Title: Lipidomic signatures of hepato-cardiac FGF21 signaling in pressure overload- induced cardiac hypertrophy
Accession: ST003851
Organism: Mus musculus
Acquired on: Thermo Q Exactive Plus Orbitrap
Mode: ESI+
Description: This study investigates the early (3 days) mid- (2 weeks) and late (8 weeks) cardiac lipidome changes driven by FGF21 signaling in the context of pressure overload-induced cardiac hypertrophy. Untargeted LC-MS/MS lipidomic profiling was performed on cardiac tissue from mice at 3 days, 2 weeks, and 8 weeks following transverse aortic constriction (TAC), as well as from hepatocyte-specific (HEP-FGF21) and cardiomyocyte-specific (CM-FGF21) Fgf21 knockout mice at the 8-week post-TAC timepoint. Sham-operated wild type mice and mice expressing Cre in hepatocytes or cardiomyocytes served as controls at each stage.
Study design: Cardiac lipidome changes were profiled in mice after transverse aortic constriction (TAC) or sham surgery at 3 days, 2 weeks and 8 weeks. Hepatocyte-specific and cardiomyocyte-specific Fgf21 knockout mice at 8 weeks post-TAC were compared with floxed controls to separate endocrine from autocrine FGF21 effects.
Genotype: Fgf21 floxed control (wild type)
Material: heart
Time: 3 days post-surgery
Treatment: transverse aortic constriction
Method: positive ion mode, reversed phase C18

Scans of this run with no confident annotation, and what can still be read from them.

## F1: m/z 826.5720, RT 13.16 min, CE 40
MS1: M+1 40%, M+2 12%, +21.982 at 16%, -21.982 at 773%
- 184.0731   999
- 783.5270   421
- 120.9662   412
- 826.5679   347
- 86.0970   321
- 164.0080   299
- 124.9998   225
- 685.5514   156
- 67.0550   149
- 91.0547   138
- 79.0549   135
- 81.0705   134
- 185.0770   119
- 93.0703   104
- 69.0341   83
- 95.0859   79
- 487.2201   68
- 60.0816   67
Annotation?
Ion formula probably C47H82NNaO7P+. Class: Glycerophospholipids. Confidence 0.74.
Fragment ions: 60.0816 = C3H10N+; 67.0550 = C5H7+; 69.0341 = C4H5O+; 79.0549 = C6H7+; 81.0705 = C6H9+; 86.0970 = C5H12N+; 91.0547 = C7H7+; 93.0703 = C7H9+; 95.0859 = C7H11+; 164.0080 = C2H8NNaO4P+; 826.5679 = C47H82NNaO7P+ precursor

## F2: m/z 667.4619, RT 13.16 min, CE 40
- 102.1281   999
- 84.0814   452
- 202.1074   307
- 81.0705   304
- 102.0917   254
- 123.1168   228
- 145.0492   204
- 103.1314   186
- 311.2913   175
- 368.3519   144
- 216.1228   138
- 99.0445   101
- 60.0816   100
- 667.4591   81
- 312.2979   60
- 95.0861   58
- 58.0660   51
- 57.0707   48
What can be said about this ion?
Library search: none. No formula scored well. Small ions: 123.1168 C9H15+, 102.1281 C6H16N+, 99.0445 C5H7O2+, 95.0861 C7H11+, 84.0814 C5H10N+, 81.0705 C6H9+, 60.0816 C3H10N+, 58.0660 C3H8N+. The spectrum may be mixed.

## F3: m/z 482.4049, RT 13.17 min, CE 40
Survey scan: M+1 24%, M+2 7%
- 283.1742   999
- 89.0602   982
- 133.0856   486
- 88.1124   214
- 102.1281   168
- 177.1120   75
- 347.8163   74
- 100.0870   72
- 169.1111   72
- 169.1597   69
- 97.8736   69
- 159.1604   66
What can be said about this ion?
Composition C25H56NO7+; not identified further. Class: Organooxygen compounds. Confidence 0.98.
Fragment ions: 169.1597 = C11H21O+
